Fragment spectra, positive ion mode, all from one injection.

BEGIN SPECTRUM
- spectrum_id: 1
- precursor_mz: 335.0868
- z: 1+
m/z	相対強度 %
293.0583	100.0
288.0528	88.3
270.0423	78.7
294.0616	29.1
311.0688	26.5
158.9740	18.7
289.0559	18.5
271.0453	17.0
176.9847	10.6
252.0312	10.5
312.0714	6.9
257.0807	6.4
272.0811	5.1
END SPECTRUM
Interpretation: Probably not a sample metabolite as such: calcium adduct ion, CaC11H21NO8+. Elutes at 2.6 min.

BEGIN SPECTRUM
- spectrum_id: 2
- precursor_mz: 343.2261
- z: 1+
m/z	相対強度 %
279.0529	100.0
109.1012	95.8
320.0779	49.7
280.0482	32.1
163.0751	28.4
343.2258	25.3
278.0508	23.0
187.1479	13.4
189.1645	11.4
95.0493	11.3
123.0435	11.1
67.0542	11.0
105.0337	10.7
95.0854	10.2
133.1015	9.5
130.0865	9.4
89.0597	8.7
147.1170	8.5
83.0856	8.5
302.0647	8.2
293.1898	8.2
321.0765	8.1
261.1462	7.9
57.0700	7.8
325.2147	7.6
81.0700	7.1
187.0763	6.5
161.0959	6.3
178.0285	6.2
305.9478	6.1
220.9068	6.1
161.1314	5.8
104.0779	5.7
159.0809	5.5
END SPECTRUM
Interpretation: The ion is C22H31O3+. Elutes at 2.8 min.

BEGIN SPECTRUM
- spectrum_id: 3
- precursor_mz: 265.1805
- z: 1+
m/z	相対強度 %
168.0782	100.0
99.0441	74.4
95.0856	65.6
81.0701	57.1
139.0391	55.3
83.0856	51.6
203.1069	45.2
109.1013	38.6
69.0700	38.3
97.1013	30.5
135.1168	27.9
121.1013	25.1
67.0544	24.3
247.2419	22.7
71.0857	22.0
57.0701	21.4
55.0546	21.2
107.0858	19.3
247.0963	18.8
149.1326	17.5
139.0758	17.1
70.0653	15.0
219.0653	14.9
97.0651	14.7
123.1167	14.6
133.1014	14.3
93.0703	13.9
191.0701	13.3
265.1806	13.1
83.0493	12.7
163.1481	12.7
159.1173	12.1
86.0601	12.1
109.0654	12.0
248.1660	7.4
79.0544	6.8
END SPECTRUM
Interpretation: By mass alone: 163.1481 C12H19+, 159.1173 C12H15+, 149.1326 C11H17+, 139.0758 C8H11O2+, 139.0391 C7H7O3+, 135.1168 C10H15+, 133.1014 C10H13+, 123.1167 C9H15+, 121.1013 C9H13+, 109.1013 C8H13+, 109.0654 C7H9O+, 107.0858 C8H11+, 99.0441 C5H7O2+, 97.1013 C7H13+, 97.0651 C6H9O+, 95.0856 C7H11+, 93.0703 C7H9+, 86.0601 C4H8NO+, 83.0856 C6H11+, 83.0493 C5H7O+, 81.0701 C6H9+, 79.0544 C6H7+, 71.0857 C5H11+, 70.0653 C4H8N+, 69.0700 C5H9+, 67.0544 C5H7+, 57.0701 C4H9+, 55.0546 C4H7+. Formula: undetermined. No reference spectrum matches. Elutes at 3.5 min.

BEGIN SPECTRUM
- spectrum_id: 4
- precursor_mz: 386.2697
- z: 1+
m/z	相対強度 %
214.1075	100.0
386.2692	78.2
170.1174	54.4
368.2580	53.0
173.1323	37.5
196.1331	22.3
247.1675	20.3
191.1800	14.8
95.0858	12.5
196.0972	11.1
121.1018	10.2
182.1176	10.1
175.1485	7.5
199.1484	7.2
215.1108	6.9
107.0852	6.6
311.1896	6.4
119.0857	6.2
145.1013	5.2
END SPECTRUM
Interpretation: Ion C24H36NO3+, likely [M+H]+ of C24H35NO3; structure open. Elutes at 4.8 min.
Fragment ions: 95.0858: C7H11+ | 107.0852: C8H11+ | 119.0857: C9H11+ | 121.1018: C9H13+ | 145.1013: C11H13+ | 170.1174: C9H16NO2+ | 173.1323: C13H17+ | 175.1485: C13H19+ | 182.1176: C10H16NO2+ | 191.1800: C14H23+ | 196.0972: C10H14NO3+ | 196.1331: C11H18NO2+ | 199.1484: C15H19+ | 368.2580: C24H34NO2+ | 386.2692: precursor

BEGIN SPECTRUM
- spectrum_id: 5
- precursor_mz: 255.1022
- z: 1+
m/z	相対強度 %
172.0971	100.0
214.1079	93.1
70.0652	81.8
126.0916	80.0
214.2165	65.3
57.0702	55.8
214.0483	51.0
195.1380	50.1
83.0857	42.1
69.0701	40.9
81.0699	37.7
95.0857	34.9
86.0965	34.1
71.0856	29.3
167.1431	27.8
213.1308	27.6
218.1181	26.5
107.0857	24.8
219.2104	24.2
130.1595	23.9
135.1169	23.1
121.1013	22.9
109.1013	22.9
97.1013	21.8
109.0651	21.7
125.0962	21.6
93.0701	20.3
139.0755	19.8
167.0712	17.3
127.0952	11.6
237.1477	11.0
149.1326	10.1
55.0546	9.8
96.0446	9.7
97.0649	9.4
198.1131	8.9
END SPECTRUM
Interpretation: By mass alone: 126.0916 C7H12NO+, 109.0651 C7H9O+, 107.0857 C8H11+, 97.1013 C7H13+, 97.0649 C6H9O+, 96.0446 C5H6NO+, 93.0701 C7H9+, 86.0965 C5H12N+, 83.0857 C6H11+, 81.0699 C6H9+, 71.0856 C5H11+, 70.0652 C4H8N+, 69.0701 C5H9+, 57.0702 C4H9+, 55.0546 C4H7+. Often a marker: 86.0965 (leucine or isoleucine immonium), 70.0652 (proline immonium); isomers are possible. Formula: undetermined. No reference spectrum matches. Elutes at 8.7 min.

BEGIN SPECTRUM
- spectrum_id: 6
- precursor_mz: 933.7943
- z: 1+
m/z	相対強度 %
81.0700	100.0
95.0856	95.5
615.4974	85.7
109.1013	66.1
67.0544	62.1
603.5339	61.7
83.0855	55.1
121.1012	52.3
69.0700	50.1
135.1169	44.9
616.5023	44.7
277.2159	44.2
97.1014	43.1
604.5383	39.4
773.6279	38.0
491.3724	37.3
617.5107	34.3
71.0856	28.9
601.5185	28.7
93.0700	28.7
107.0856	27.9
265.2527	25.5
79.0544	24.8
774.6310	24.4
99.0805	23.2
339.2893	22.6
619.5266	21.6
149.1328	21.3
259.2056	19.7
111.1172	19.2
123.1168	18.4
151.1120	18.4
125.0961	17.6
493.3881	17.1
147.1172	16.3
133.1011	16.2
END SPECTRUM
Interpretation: Best ion formula, uncertain: C57H106NO8+. Elutes at 10.8 min.

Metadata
Organism: Alternaria
Instrument: Q Exactive
Material: fungal culture extract
Time: 3 weeks
Extract: ethyl acetate
Method: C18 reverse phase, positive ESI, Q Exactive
Title: Chemical and Genetic Fungal Diversity
Tags: LCMS, ALTERNARIA
